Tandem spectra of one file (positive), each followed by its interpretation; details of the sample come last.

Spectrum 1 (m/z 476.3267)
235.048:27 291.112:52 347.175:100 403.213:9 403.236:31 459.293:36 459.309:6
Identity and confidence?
Tentatively bis(2,4-ditert-butylphenyl) hydrogen phosphite, CC(C)(C)c1ccc(OP(O)Oc2ccc(C(C)(C)C)cc2C(C)(C)C)c(C(C)(C)C)c1 (C28H43O3P, [M+NH4]+). Class: Benzene and substituted derivatives. Confidence 0.56. Observed at 569 s.
Assigned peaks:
- 403.236 C24H36O3P+
- 347.175 C20H28O3P+
- 291.112 C16H20O3P+
Structure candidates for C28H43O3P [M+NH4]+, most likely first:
- 0.56 bis(2,4-ditert-butylphenyl) hydrogen phosphite, CC(C)(C)c1ccc(OP(O)Oc2ccc(C(C)(C)C)cc2C(C)(C)C)c(C(C)(C)C)c1
- 0.44 none of these

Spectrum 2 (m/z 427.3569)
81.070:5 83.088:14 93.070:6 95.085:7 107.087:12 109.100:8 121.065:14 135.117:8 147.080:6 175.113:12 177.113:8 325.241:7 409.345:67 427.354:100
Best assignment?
Ion formula probably C29H47O2+. Confidence 0.88. Observed at 571 s.
Assigned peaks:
- 427.354 C29H47O2+ precursor
- 409.345 C29H45O+
- 175.113 C12H15O+
- 147.080 C10H11O+
- 135.117 C10H15+
- 121.065 C8H9O+
- 109.100 C8H13+
- 95.085 C7H11+
- 93.070 C7H9+
- 81.070 C6H9+
Structure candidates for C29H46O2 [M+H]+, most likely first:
- 0.14 C=C(C)C(CC)CCC(C)C1CCC2C3C(=O)C=C4CC(O)CCC4(C)C3CCC12C
- 0.07 zymosterol intermediate 1c, CC(=O)C1C(O)CCC2(C)C3=C(CCC12)C1CCC(C(C)CCC=C(C)C)C1(C)CC3
- 0.06 CC1(C)CCC2(C)CCC3C(=CC(=O)C4C3(C)CCC3C(C)(C)C(O)CCC34C)C2C1
- 0.73 none of these

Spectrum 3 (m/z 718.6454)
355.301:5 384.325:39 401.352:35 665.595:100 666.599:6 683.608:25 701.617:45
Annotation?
C44H84N3O4+; most likely C44H80N2O4 as [M+NH4]+. No structure assigned. Confidence 0.72. Observed at 571 s.
Assigned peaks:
- 701.617 C44H81N2O4+
- 683.608 C44H79N2O3+
- 665.595 C44H77N2O2+
- 401.352 C26H45N2O+
- 355.301 C25H39O+
Structure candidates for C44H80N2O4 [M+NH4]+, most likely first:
- 0.30 CCCCCCC(O)CCCCCCCCCCC(=O)NCc1cccc(CNC(=O)CCCCCCCCCCC(O)CCCCCC)c1
- 0.08 CCCCCCC(O)CCCCCCCCCCC(=O)NCc1ccc(CNC(=O)CCCCCCCCCCC(O)CCCCCC)cc1
- 0.62 none of these

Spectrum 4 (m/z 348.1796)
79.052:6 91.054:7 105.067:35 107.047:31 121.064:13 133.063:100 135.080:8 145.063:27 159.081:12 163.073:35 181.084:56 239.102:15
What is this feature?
Ion formula C19H26NO5+; adduct and structure open. This scan alone may not settle the call. Some main peaks are unassigned, so the spectrum may be mixed. Observed at 572 s.

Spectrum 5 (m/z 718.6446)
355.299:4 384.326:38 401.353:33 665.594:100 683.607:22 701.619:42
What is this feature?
C44H84N3O4+; most likely C44H80N2O4 as [M+NH4]+. No structure assigned. Confidence 0.72. Observed at 573 s.
Assigned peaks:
- 701.619 C44H81N2O4+
- 683.607 C44H79N2O3+
- 665.594 C44H77N2O2+
- 401.353 C26H45N2O+
Structure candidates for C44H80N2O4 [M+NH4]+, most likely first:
- 0.30 CCCCCCC(O)CCCCCCCCCCC(=O)NCc1cccc(CNC(=O)CCCCCCCCCCC(O)CCCCCC)c1
- 0.08 CCCCCCC(O)CCCCCCCCCCC(=O)NCc1ccc(CNC(=O)CCCCCCCCCCC(O)CCCCCC)cc1
- 0.62 none of these

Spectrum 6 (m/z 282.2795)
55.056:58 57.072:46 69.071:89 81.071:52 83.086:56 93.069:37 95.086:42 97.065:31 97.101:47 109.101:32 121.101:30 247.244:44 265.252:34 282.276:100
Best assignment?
Tentatively the lipid FA 18:1 amide (C18H35NO, [M+H]+). Confidence 0.53. Observed at 573 s.
Assigned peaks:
- 282.276 C18H36NO+ precursor
- 265.252 C18H33O+
- 247.244 C18H31+
- 121.101 C9H13+
- 109.101 C8H13+
- 97.101 C7H13+
- 97.065 C6H9O+
- 95.086 C7H11+
- 93.069 C7H9+
- 83.086 C6H11+
- 81.071 C6H9+
- 69.071 C5H9+
- 55.056 C4H7+

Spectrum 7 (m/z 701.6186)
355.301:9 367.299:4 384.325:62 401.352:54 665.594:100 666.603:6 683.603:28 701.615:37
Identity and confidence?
[M+H]+ of C44H80N2O4; a weak lead is CCCCCCC(O)CCCCCCCCCCC(=O)NCc1cccc(CNC(=O)CCCCCCCCCCC(O)CCCCCC)c1 or something close to it. Confidence 0.55. Observed at 573 s.
Assigned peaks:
- 701.615 C44H81N2O4+ precursor
- 683.603 C44H79N2O3+
- 665.594 C44H77N2O2+
- 401.352 C26H45N2O+
- 384.325 C26H42NO+
- 355.301 C25H39O+
Structure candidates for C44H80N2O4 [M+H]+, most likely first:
- 0.55 CCCCCCC(O)CCCCCCCCCCC(=O)NCc1cccc(CNC(=O)CCCCCCCCCCC(O)CCCCCC)c1
- 0.05 CCCCCCC(O)CCCCCCCCCCC(=O)NCc1ccc(CNC(=O)CCCCCCCCCCC(O)CCCCCC)cc1
- 0.40 none of these

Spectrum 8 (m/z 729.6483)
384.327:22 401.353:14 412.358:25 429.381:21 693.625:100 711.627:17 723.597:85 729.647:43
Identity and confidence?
Ion formula probably C46H85N2O4+. Confidence 0.75. Observed at 573 s.
Assigned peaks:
- 729.647 C46H85N2O4+ precursor
- 693.625 C46H81N2O2+
- 412.358 C28H46NO+
- 401.353 C26H45N2O+
- 384.327 C26H42NO+

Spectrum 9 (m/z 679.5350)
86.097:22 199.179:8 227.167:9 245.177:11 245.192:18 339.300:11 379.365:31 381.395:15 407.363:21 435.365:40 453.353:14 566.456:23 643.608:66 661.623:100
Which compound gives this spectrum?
C38H71N4O6+; most likely C38H70N4O6 as [M+H]+. No structure assigned. This scan alone may not settle the call. Confidence 0.72. Observed at 575 s.
Assigned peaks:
- 453.353 C27H49O5+
- 381.395 C23H49N4+
- 379.365 C24H47N2O+
- 339.300 C20H39N2O2+
- 245.192 C17H25O+
- 199.179 C11H23N2O+
- 86.097 C5H12N+

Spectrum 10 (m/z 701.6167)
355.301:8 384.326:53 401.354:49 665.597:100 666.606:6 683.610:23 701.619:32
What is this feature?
[M+H]+ of C44H80N2O4; a weak lead is CCCCCCC(O)CCCCCCCCCCC(=O)NCc1cccc(CNC(=O)CCCCCCCCCCC(O)CCCCCC)c1 or something close to it. Confidence 0.55. Observed at 575 s.
Assigned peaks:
- 701.619 C44H81N2O4+ precursor
- 683.610 C44H79N2O3+
- 665.597 C44H77N2O2+
- 401.354 C26H45N2O+
- 384.326 C26H42NO+
- 355.301 C25H39O+
Structure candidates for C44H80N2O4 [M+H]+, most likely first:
- 0.55 CCCCCCC(O)CCCCCCCCCCC(=O)NCc1cccc(CNC(=O)CCCCCCCCCCC(O)CCCCCC)c1
- 0.05 CCCCCCC(O)CCCCCCCCCCC(=O)NCc1ccc(CNC(=O)CCCCCCCCCCC(O)CCCCCC)cc1
- 0.40 none of these

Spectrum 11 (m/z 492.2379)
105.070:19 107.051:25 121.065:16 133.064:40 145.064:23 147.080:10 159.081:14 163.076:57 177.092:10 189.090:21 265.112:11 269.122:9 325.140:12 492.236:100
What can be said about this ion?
C29H34NO6+; most likely C29H30O6 as [M+NH4]+. No structure assigned. Confidence 0.94. Observed at 576 s.
Assigned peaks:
- 492.236 C29H34NO6+ precursor
- 325.140 C20H21O4+
- 189.090 C12H13O2+
- 177.092 C11H13O2+
- 163.076 C10H11O2+
- 159.081 C11H11O+
- 147.080 C10H11O+
- 145.064 C10H9O+
- 133.064 C9H9O+
- 121.065 C8H9O+
- 107.051 C7H7O+
- 105.070 C8H9+
Structure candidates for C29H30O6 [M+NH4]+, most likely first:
- 0.09 c1ccc(OCC2CO2)c(Cc2cccc(Cc3ccccc3OCC3CO3)c2OCC2CO2)c1
- 0.06 CC(c1ccc(OCC2CO2)cc1)(c1ccc(OCC2CO2)cc1)c1ccc(OCC2CO2)cc1
- 0.04 c1cc(OCC2CO2)ccc1Cc1ccc(Cc2ccc(OCC3CO3)cc2)c(OCC2CO2)c1
- 0.81 none of these

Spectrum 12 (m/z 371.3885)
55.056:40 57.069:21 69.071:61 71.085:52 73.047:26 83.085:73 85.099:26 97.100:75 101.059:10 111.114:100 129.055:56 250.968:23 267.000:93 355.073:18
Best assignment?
Ion formula C24H51O2+; adduct and structure open. This scan alone may not settle the call. Some main peaks are unassigned, so the spectrum may be mixed. Observed at 578 s.

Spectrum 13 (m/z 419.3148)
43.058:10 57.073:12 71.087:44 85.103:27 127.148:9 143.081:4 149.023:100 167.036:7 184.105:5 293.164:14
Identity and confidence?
[M+H]+ of C26H42O4; probably Diisononyl phthalate, CC(C)CCCCCCOC(=O)c1ccccc1C(=O)OCCCCCCC(C)C or a near isomer. This scan alone may not settle the call. Confidence 0.71. Observed at 578 s.
Assigned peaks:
- 149.023 C8H5O3+
- 127.148 C9H19+
- 71.087 C5H11+
Structure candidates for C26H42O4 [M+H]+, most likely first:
- 0.71 Diisononyl phthalate, CC(C)CCCCCCOC(=O)c1ccccc1C(=O)OCCCCCCC(C)C
- 0.07 Bis(3,5,5-trimethylhexyl) phthalate, CC(CCOC(=O)c1ccccc1C(=O)OCCC(C)CC(C)(C)C)CC(C)(C)C
- 0.22 none of these

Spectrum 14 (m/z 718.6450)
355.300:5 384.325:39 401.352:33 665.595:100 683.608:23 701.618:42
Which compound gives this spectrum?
C44H84N3O4+; most likely C44H80N2O4 as [M+NH4]+. No structure assigned. Confidence 0.72. Observed at 578 s.
Assigned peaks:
- 701.618 C44H81N2O4+
- 683.608 C44H79N2O3+
- 665.595 C44H77N2O2+
- 401.352 C26H45N2O+
- 355.300 C25H39O+
Structure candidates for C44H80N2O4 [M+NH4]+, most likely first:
- 0.30 CCCCCCC(O)CCCCCCCCCCC(=O)NCc1cccc(CNC(=O)CCCCCCCCCCC(O)CCCCCC)c1
- 0.08 CCCCCCC(O)CCCCCCCCCCC(=O)NCc1ccc(CNC(=O)CCCCCCCCCCC(O)CCCCCC)cc1
- 0.62 none of these

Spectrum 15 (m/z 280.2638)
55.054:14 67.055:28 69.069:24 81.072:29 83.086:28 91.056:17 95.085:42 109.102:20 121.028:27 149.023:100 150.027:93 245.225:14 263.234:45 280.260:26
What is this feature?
Ion formula probably C18H34NO+. May be an in-source fragment. Observed at 578 s.

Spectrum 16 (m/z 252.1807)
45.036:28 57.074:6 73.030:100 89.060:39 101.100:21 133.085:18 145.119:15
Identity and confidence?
Tentatively 2-[2-(2-butoxyethoxy)ethoxy]ethyl formate, CCCCOCCOCCOCCOC=O (C11H22O5, [M+NH4]+). Confidence 0.52. Observed at 579 s.
Assigned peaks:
- 133.085 C6H13O3+
- 89.060 C4H9O2+
- 73.030 C3H5O2+
Structure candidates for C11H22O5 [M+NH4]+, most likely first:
- 0.52 2-[2-(2-butoxyethoxy)ethoxy]ethyl formate, CCCCOCCOCCOCCOC=O
- 0.48 none of these

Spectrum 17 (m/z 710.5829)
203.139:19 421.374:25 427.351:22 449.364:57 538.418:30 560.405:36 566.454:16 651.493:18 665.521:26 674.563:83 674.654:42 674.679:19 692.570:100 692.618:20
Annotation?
Precursor loses H2O to 692.570, 2 H2O to 674.563, C2H7N to 665.521. Observed at 579 s.

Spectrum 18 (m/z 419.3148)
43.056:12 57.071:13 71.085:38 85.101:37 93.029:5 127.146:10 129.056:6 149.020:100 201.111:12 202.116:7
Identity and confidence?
Ion formula C26H43O4+; adduct and structure open. This scan alone may not settle the call. Observed at 579 s.

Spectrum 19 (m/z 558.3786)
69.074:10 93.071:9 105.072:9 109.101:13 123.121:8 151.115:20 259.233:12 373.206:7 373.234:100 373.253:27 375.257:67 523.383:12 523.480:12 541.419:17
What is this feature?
Low-mass fragments fit 93.071 C7H9+. Observed at 580 s.

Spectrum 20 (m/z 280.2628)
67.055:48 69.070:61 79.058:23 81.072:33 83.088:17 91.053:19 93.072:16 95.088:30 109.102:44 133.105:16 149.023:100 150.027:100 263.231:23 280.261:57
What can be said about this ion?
Ion formula probably C18H34NO+. This scan alone may not settle the call. Some main peaks are unassigned, so the spectrum may be mixed. Observed at 580 s.

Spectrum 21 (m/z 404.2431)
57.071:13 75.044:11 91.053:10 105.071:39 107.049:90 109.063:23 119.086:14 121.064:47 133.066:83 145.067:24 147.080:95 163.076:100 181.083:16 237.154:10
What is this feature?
C23H34NO5+; most likely C23H33NO5 as [M+H]+. No structure assigned. Confidence 0.89. Observed at 580 s.
Assigned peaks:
- 163.076 C10H11O2+
- 147.080 C10H11O+
- 133.066 C9H9O+
- 121.064 C8H9O+
- 119.086 C9H11+
- 107.049 C7H7O+
- 105.071 C8H9+
- 91.053 C7H7+
- 75.044 C3H7O2+
- 57.071 C4H9+

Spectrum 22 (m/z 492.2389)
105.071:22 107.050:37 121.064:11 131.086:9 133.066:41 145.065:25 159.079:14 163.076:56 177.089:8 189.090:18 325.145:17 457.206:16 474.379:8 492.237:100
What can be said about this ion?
C29H34NO6+; most likely C29H30O6 as [M+NH4]+. No structure assigned. Confidence 0.94. Observed at 580 s.
Assigned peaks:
- 492.237 C29H34NO6+ precursor
- 325.145 C20H21O4+
- 189.090 C12H13O2+
- 177.089 C11H13O2+
- 163.076 C10H11O2+
- 159.079 C11H11O+
- 145.065 C10H9O+
- 133.066 C9H9O+
- 131.086 C10H11+
- 121.064 C8H9O+
- 107.050 C7H7O+
- 105.071 C8H9+
Structure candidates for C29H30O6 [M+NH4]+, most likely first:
- 0.09 c1ccc(OCC2CO2)c(Cc2cccc(Cc3ccccc3OCC3CO3)c2OCC2CO2)c1
- 0.06 CC(c1ccc(OCC2CO2)cc1)(c1ccc(OCC2CO2)cc1)c1ccc(OCC2CO2)cc1
- 0.04 c1cc(OCC2CO2)ccc1Cc1ccc(Cc2ccc(OCC3CO3)cc2)c(OCC2CO2)c1
- 0.81 none of these

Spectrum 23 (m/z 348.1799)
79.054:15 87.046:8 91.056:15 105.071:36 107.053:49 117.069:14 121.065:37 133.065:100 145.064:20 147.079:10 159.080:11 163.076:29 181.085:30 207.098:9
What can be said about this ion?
C19H26NO5+; most likely C19H22O5 as [M+NH4]+. No structure assigned. Confidence 0.74. Observed at 581 s.
Assigned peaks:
- 181.085 C10H13O3+
- 163.076 C10H11O2+
- 159.080 C11H11O+
- 147.079 C10H11O+
- 145.064 C10H9O+
- 133.065 C9H9O+
- 121.065 C8H9O+
- 117.069 C9H9+
- 105.071 C8H9+
- 91.056 C7H7+
- 79.054 C6H7+
Structure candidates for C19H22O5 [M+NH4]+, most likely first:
- 0.14 OCC(O)COc1ccc(Cc2ccc(OCC3CO3)cc2)cc1
- 0.06 OCC(O)COc1ccccc1Cc1ccccc1OCC1CO1
- 0.05 OCC(O)COc1ccccc1Cc1ccc(OCC2CO2)cc1
- 0.75 none of these

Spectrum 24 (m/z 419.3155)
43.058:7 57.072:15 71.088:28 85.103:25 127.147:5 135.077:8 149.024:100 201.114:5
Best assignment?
[M+H]+ of C26H42O4; probably Diisononyl phthalate, CC(C)CCCCCCOC(=O)c1ccccc1C(=O)OCCCCCCC(C)C or a near isomer. This scan alone may not settle the call. Confidence 0.71. Observed at 581 s.
Assigned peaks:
- 149.024 C8H5O3+
- 127.147 C9H19+
Structure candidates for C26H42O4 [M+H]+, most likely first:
- 0.71 Diisononyl phthalate, CC(C)CCCCCCOC(=O)c1ccccc1C(=O)OCCCCCCC(C)C
- 0.07 Bis(3,5,5-trimethylhexyl) phthalate, CC(CCOC(=O)c1ccccc1C(=O)OCCC(C)CC(C)(C)C)CC(C)(C)C
- 0.22 none of these

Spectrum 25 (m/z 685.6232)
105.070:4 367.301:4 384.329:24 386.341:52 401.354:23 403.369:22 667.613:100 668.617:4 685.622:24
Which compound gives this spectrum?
C44H81N2O3+; most likely C44H80N2O3 as [M+H]+. No structure assigned. Confidence 0.88. Observed at 581 s.
Assigned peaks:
- 685.622 C44H81N2O3+ precursor
- 667.613 C44H79N2O2+
- 403.369 C26H47N2O+
- 401.354 C26H45N2O+
- 386.341 C26H44NO+
- 384.329 C26H42NO+
- 367.301 C26H39O+
- 105.070 C8H9+
Structure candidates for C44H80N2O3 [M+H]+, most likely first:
- 0.23 CCCCCCCCCCCCCCCCCC(=O)NCc1cccc(CNC(=O)CCCCCCCCCCC(O)CCCCCC)c1
- 0.03 CCCCCCCCCCCCCCCCCC(=O)NCc1cccc(CNC(=O)CCCCCCCCCCCCCCCCCO)c1 (in silico)
- 0.74 none of these

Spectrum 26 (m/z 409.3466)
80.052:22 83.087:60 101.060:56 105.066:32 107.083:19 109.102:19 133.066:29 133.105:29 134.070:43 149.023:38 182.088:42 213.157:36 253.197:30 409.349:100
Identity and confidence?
Low-mass fragments fit 109.102 C8H13+, 83.087 C6H11+. Observed at 581 s.

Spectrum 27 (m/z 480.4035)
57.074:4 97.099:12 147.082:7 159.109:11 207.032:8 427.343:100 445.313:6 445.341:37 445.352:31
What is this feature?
Ion formula probably C29H54NO4+. This scan alone may not settle the call. Observed at 583 s.

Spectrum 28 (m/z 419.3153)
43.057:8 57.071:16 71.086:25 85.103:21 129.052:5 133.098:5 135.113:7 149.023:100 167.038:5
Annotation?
[M+H]+ of C26H42O4; probably Diisononyl phthalate, CC(C)CCCCCCOC(=O)c1ccccc1C(=O)OCCCCCCC(C)C or a near isomer. This scan alone may not settle the call. Confidence 0.71. Observed at 583 s.
Assigned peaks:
- 149.023 C8H5O3+
- 71.086 C5H11+
- 57.071 C4H9+
Structure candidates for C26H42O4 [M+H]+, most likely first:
- 0.71 Diisononyl phthalate, CC(C)CCCCCCOC(=O)c1ccccc1C(=O)OCCCCCCC(C)C
- 0.07 Bis(3,5,5-trimethylhexyl) phthalate, CC(CCOC(=O)c1ccccc1C(=O)OCCC(C)CC(C)(C)C)CC(C)(C)C
- 0.22 none of these

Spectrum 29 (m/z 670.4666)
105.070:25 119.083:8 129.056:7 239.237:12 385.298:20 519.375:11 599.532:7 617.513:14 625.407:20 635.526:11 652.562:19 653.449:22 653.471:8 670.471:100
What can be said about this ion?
Ion formula probably C40H64NO7+. This scan alone may not settle the call. Confidence 0.79. Observed at 585 s.
Assigned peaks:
- 670.471 C40H64NO7+ precursor
- 625.407 C38H57O7+
- 239.237 C16H31O+
- 129.056 C6H9O3+
- 105.070 C8H9+

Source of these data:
Source given for the study: unidentified soil organisms
Mass spectrometer: TripleTOF 5600
Material: soil
Method: positive mode, TripleTOF 5600
Dataset: Nitrogen deposition soil samples
